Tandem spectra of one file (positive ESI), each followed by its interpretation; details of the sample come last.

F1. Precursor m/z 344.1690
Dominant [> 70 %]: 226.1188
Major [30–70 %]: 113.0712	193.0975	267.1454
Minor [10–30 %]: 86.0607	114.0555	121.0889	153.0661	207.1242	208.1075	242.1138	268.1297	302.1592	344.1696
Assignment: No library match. Formula: undetermined. Precursor loses C2H2O to 302.1592. By mass alone: 153.0661 C7H9N2O2+, 114.0555 C5H8NO2+, 113.0712 C5H9N2O+, 86.0607 C4H8NO+. RT = 177 s

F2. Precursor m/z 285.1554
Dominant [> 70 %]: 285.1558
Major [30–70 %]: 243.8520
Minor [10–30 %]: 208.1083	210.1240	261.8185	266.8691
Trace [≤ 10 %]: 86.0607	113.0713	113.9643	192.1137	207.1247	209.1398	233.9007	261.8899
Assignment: Best ion formula, uncertain: C12H21N4O4+. A better scan would help confirm this. RT = 171 s

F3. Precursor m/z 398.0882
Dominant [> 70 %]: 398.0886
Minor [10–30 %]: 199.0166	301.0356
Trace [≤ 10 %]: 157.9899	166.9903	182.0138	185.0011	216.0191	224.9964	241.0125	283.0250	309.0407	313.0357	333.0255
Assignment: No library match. Formula: undetermined. RT = 175 s

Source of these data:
Mass spectrometer: Q Exactive
Material: siderophore standard mixture
Run type: standard
Dose: 100 uM iron
Title: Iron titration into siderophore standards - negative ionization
Tags: siderophore, negative ionization mode, iron-binding, metal-binding
